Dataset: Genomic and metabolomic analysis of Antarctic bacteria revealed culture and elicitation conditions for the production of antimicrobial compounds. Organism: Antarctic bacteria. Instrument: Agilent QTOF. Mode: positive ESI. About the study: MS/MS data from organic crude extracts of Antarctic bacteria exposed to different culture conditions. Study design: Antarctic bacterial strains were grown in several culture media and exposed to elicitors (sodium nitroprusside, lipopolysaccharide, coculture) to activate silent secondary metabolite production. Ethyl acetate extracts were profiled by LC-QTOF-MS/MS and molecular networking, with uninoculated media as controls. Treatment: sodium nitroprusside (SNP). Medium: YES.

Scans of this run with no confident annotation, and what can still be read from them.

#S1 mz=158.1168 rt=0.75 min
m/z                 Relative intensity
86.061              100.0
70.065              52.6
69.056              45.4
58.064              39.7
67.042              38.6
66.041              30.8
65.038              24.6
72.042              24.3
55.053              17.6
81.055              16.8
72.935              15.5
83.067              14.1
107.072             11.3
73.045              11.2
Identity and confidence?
Ion C8H16NO2+, likely [M+H]+ of C8H15NO2; structure open.
Peak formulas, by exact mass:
- 86.061: C4H8NO+ (loss of C4H8O)
- 70.065: C4H8N+ (loss of C4H8O2)
- 65.038: C5H5+ (loss of C3H11NO2)
- 58.064: C3H8N+
- 55.053: C4H7+
Possible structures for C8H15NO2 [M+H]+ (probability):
- CC12COCCN1CCOC2, p=0.12
- 2-ethoxy-2,3,3a,4,5,6-hexahydropyrrolo[1,2-b][1,2]oxazole, CCOC1CC2CCCN2O1, p=0.05
- C=CCN(CCO)CC1CO1 (in silico), p=0.03
- other, p=0.80

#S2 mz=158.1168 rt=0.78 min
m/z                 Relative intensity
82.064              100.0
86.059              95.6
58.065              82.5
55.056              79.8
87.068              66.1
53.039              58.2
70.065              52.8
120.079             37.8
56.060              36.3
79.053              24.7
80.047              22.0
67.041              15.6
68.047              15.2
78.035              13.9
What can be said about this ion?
Ion C8H16NO2+, likely [M+H]+ of C8H15NO2; structure open.
Peak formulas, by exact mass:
- 86.059: C4H8NO+ (loss of C4H8O)
- 82.064: C5H8N+ (loss of C3H8O2)
- 79.053: C6H7+ (loss of C2H9NO2)
- 70.065: C4H8N+ (loss of C4H8O2)
- 58.065: C3H8N+
- 53.039: C4H5+

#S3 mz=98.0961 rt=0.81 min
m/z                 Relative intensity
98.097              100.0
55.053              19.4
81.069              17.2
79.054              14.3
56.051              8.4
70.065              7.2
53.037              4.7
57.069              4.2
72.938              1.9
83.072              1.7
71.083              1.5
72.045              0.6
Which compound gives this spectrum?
Ion C6H12N+, likely [M+H]+ of C6H11N; structure open.
Peak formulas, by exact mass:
- 98.097: C6H12N+ (precursor)
- 81.069: C6H9+ (loss of NH3)
- 70.065: C4H8N+ (loss of C2H4)
- 57.069: C4H9+ (loss of C2H3N)
- 56.051: C3H6N+ (loss of C3H6)
- 55.053: C4H7+ (loss of C2H5N)

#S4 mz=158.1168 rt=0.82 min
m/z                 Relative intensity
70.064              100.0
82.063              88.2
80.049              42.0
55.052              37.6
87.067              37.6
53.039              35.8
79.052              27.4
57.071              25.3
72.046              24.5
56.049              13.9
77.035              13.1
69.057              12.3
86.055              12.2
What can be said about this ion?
Ion C8H16NO2+, likely [M+H]+ of C8H15NO2; structure open.
Peak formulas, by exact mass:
- 80.049: C5H6N+ (loss of C3H10O2)
- 79.052: C6H7+ (loss of C2H9NO2)
- 72.046: C3H6NO+ (loss of C5H10O)
- 70.064: C4H8N+ (loss of C4H8O2)
- 57.071: C4H9+
- 56.049: C3H6N+
- 53.039: C4H5+
Possible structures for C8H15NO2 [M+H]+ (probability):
- 8-methyl-4-azaspiro[2.5]octane-6,7-diol, CC1C(O)C(O)CNC12CC2, p=0.13
- 7,7-dimethyl-6,8-dioxa-2-azaspiro[3.5]nonane, CC1(C)OCC2(CNC2)CO1, p=0.04
- Platynecine, OCC1CCN2CCC(O)C12, p=0.04
- other, p=0.79

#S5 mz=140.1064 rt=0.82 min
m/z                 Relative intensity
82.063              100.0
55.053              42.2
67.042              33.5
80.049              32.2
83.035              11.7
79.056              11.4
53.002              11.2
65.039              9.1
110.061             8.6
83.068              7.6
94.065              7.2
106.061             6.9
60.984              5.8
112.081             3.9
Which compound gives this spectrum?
Ion C8H14NO+, likely [M+H]+ of C8H13NO; structure open.
Peak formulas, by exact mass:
- 110.061: C6H8NO+ (loss of C2H6)
- 94.065: C6H8N+ (loss of C2H6O)
- 80.049: C5H6N+ (loss of C3H8O)
- 65.039: C5H5+ (loss of C3H9NO)
- 55.053: C4H7+ (loss of C4H7NO)
- 53.002: C3HO+ (loss of C5H13N)

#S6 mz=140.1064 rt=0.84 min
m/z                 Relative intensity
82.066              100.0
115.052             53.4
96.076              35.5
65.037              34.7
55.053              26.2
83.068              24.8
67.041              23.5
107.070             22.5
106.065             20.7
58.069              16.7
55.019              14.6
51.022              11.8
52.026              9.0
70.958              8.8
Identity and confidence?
Ion C8H14NO+, likely [M+H]+ of C8H13NO; structure open.
Peak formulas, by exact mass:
- 106.065: C7H8N+ (loss of CH6O)
- 82.066: C5H8N+ (loss of C3H6O)
- 65.037: C5H5+ (loss of C3H9NO)
- 55.053: C4H7+ (loss of C4H7NO)
- 55.019: C3H3O+ (loss of C5H11N)
- 51.022: C4H3+ (loss of C4H11NO)

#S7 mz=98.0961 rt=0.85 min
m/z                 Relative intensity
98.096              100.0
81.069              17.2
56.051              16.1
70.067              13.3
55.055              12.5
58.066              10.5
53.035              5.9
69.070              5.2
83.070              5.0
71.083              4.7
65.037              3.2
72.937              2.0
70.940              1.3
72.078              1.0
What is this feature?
Ion formula C6H12N+; adduct and structure open. This scan alone may not settle the call.

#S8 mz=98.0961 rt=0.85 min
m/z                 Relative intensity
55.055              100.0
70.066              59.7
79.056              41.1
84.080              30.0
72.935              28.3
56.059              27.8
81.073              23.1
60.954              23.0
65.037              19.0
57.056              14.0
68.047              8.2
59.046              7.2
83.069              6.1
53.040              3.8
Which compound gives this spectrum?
Ion C6H12N+, likely [M+H]+ of C6H11N; structure open.
Peak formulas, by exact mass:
- 84.080: C5H10N+ (loss of CH2)
- 70.066: C4H8N+ (loss of C2H4)
- 55.055: C4H7+ (loss of C2H5N)
Possible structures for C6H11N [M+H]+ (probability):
- 2,3,4-trimethyl-1,2-dihydroazete, CC1=C(C)C(C)N1, p=0.05
- 5,5-dimethyl-1-pyrroline, CC1(C)CCC=N1, p=0.04
- (2-methylcyclobut-2-en-1-yl)methanamine, CC1=CCC1CN, p=0.03
- other, p=0.88

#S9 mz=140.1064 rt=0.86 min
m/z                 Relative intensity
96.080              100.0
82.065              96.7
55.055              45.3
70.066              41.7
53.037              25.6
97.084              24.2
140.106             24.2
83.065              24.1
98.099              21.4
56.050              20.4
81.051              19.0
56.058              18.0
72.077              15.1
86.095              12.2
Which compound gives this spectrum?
Ion C8H14NO+, likely [M+H]+ of C8H13NO; structure open.
Peak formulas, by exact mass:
- 140.106: C8H14NO+ (precursor)
- 96.080: C6H10N+ (loss of C2H4O)
- 86.095: C5H12N+ (loss of C3H2O)
- 82.065: C5H8N+ (loss of C3H6O)
- 70.066: C4H8N+ (loss of C4H6O)
- 56.050: C3H6N+ (loss of C5H8O)
- 55.055: C4H7+ (loss of C4H7NO)
Possible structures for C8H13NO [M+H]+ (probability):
- 4,5-Dimethyl-2-propyloxazole, CCCc1nc(C)c(C)o1, p=0.16
- Tropinone, CN1C2CCC1CC(=O)C2, p=0.08
- other, p=0.76

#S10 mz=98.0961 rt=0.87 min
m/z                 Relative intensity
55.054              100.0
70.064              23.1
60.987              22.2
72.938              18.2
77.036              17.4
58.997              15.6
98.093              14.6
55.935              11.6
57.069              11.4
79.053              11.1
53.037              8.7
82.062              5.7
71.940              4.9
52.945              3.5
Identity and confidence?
Ion C6H12N+, likely [M+H]+ of C6H11N; structure open. This scan alone may not settle the call.
Peak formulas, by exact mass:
- 70.064: C4H8N+ (loss of C2H4)
- 57.069: C4H9+ (loss of C2H3N)
- 55.054: C4H7+ (loss of C2H5N)
Possible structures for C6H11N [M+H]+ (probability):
- 1-cyclobutylaziridine, C1CC(N2CC2)C1, p=0.11
- 5,5-dimethyl-1-pyrroline, CC1(C)CCC=N1, p=0.06
- other, p=0.83

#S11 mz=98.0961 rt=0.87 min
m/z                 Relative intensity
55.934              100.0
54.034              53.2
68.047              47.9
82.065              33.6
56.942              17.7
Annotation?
Ion C6H12N+, likely [M+H]+ of C6H11N; structure open. Much of the strong signal is not assigned to this ion.

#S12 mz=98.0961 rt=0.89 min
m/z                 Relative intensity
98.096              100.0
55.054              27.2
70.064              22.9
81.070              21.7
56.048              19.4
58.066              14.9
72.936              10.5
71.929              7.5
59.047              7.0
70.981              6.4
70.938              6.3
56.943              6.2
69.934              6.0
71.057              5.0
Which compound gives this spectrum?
Ion formula C6H12N+; adduct and structure open. This scan alone may not settle the call.
Peak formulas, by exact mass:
- 98.096: C6H12N+ (precursor)
- 81.070: C6H9+ (loss of NH3)
- 70.064: C4H8N+ (loss of C2H4)
- 58.066: C3H8N+ (loss of C3H4)
- 56.048: C3H6N+ (loss of C3H6)
- 55.054: C4H7+ (loss of C2H5N)

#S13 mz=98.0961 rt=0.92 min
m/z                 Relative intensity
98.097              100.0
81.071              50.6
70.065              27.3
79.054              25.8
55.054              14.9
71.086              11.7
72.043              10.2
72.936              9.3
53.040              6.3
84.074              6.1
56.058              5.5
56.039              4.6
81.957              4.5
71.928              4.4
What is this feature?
Ion C6H12N+, likely [M+H]+ of C6H11N; structure open. This scan alone may not settle the call.
Peak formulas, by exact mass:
- 98.097: C6H12N+ (precursor)
- 81.071: C6H9+ (loss of NH3)
- 71.086: C5H11+ (loss of HCN)
- 70.065: C4H8N+ (loss of C2H4)
- 55.054: C4H7+ (loss of C2H5N)
- 53.040: C4H5+ (loss of C2H7N)

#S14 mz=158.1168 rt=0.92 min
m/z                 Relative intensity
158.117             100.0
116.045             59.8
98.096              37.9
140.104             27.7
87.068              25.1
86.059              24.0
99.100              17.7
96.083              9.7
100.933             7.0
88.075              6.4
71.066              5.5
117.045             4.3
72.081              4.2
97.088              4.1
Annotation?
Ion C8H16NO2+, likely [M+H]+ of C8H15NO2; structure open.

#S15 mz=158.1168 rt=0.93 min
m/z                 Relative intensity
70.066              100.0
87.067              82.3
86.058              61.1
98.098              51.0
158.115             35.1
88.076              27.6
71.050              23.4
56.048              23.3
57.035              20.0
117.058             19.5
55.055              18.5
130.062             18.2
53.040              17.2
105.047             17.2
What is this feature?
Ion C8H16NO2+, likely [M+H]+ of C8H15NO2; structure open.
Peak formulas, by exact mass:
- 88.076: C4H10NO+ (loss of C4H6O)
- 71.050: C4H7O+ (loss of C4H9NO)
- 70.066: C4H8N+ (loss of C4H8O2)
- 57.035: C3H5O+
- 56.048: C3H6N+
- 55.055: C4H7+
- 53.040: C4H5+

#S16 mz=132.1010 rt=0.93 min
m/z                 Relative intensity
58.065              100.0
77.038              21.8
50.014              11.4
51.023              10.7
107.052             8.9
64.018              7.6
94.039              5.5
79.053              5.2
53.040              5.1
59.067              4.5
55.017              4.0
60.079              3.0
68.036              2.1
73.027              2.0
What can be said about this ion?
Ion C6H14NO2+, likely [M+H]+ of C6H13NO2; structure open.
Peak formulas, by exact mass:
- 79.053: C6H7+ (loss of 2 H2O + NH3)
- 58.065: C3H8N+ (loss of C3H6O2)
- 53.040: C4H5+ (loss of C2H9NO2)
- 51.023: C4H3+ (loss of C2H11NO2)
Possible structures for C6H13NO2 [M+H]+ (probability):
- Alanine betaine, CC(C(=O)[O-])[N+](C)(C)C, p=0.10
- other, p=0.90

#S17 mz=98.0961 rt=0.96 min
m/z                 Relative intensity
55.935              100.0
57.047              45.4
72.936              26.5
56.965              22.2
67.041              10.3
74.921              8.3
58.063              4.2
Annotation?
Ion formula probably C6H12N+. Much of the strong signal is not assigned to this ion.

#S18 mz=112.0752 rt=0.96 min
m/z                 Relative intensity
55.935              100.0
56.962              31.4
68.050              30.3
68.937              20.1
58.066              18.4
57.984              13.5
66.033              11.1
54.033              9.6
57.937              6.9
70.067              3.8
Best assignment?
Ion C6H10NO+, likely [M+H]+ of C6H9NO; structure open. Much of the strong signal is not assigned to this ion.

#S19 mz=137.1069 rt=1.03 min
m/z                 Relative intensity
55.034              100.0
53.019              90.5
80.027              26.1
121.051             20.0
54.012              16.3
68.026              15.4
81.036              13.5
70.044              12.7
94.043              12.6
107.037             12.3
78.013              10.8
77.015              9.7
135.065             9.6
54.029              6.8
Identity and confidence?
Ion formula probably C8H13N2+. This scan alone may not settle the call. Much of the strong signal is not assigned to this ion.

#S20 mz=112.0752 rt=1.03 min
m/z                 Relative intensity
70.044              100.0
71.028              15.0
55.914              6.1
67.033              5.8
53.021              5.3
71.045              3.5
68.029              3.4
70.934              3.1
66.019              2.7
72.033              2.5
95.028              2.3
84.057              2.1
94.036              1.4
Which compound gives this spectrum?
Ion formula probably C6H10NO+. This scan alone may not settle the call. Much of the strong signal is not assigned to this ion.

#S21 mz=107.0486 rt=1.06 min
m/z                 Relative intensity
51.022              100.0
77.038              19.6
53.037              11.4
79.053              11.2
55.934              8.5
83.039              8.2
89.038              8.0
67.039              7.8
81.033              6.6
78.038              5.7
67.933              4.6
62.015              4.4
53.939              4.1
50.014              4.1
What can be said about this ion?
Ion formula C7H7O+; adduct and structure open. This scan alone may not settle the call.
Peak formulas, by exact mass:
- 89.038: C7H5+ (loss of H2O)
- 81.033: C5H5O+ (loss of C2H2)
- 79.053: C6H7+ (loss of CO)
- 77.038: C6H5+ (loss of CH2O)
- 53.037: C4H5+ (loss of C3H2O)
- 51.022: C4H3+ (loss of C3H4O)

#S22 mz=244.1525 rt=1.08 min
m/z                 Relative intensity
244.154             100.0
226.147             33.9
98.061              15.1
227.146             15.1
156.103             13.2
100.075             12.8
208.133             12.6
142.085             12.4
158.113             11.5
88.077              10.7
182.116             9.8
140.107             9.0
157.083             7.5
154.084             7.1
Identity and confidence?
Ion formula probably C12H22NO4+. This scan alone may not settle the call.

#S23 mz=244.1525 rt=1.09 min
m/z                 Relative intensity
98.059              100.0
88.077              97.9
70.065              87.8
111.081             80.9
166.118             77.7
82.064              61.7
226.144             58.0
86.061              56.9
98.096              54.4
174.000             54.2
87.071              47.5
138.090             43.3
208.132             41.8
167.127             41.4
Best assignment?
Ion formula probably C12H22NO4+.
Peak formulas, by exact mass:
- 226.144: C12H20NO3+ (loss of H2O)
- 208.132: C12H18NO2+ (loss of 2 H2O)
- 138.090: C8H12NO+
- 111.081: C7H11O+
- 98.096: C6H12N+
- 98.059: C5H8NO+
- 86.061: C4H8NO+
- 82.064: C5H8N+
- 70.065: C4H8N+

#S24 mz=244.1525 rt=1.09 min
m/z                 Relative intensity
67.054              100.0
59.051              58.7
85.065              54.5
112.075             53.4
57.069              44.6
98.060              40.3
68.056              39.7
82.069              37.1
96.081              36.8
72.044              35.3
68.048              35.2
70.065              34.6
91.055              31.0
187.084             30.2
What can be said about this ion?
Ion formula probably C12H22NO4+.
Peak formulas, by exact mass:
- 112.075: C6H10NO+
- 98.060: C5H8NO+
- 96.081: C6H10N+
- 91.055: C7H7+
- 85.065: C5H9O+
- 72.044: C3H6NO+
- 70.065: C4H8N+
- 68.048: C4H6N+
- 67.054: C5H7+
- 57.069: C4H9+

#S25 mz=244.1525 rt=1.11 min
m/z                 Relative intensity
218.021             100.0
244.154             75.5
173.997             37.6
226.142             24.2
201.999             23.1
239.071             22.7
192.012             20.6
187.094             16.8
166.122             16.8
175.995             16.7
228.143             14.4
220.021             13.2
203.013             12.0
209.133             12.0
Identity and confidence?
Ion formula probably C12H22NO4+. This scan alone may not settle the call. Much of the strong signal is not assigned to this ion.

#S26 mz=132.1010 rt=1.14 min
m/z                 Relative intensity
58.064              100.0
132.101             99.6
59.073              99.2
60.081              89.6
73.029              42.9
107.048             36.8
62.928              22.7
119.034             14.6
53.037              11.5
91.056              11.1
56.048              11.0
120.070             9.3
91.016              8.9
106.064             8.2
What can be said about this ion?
Ion C6H14NO2+, likely [M+H]+ of C6H13NO2; structure open.
Peak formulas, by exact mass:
- 132.101: C6H14NO2+ (precursor)
- 73.029: C3H5O2+ (loss of C3H9N)
- 60.081: C3H10N+ (loss of C3H4O2)
- 58.064: C3H8N+ (loss of C3H6O2)
- 56.048: C3H6N+ (loss of C3H8O2)
- 53.037: C4H5+ (loss of C2H9NO2)
Possible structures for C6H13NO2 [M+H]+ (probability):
- Beta-alanine betaine, C[N+](C)(C)CCC(=O)[O-], p=0.54
- other, p=0.46

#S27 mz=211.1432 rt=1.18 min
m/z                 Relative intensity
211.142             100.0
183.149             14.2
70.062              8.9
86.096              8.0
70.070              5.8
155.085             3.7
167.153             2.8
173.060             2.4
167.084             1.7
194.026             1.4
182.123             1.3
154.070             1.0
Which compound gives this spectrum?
[M+H]+ of C11H18N2O2; a weak lead is Cyclo(proline-leucine), CC(C)CC1NC(=O)C2CCCN2C1=O or something close to it. Class: Carboxylic acids and derivatives.
Peak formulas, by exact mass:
- 211.142: C11H19N2O2+ (precursor)
- 183.149: C10H19N2O+ (loss of CO)
- 167.153: C10H19N2+ (loss of CO2)
- 86.096: C5H12N+
Possible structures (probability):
- Cyclo(proline-leucine), CC(C)CC1NC(=O)C2CCCN2C1=O as [M+H]+, p=0.53
- Pro-ile, CCC(C)C(NC(=O)C1CCCN1)C(=O)O as [M+H-H2O]+, p=0.04
- other, p=0.43

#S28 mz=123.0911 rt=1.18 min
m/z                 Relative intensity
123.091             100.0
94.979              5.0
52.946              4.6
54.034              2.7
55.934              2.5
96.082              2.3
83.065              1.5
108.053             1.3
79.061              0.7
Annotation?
Ion formula probably C7H11N2+.

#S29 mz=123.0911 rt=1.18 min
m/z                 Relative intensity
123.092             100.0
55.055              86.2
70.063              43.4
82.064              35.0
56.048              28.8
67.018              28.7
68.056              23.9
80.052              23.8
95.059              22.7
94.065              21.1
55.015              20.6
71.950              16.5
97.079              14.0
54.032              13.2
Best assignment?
Ion formula C7H11N2+; adduct and structure open.
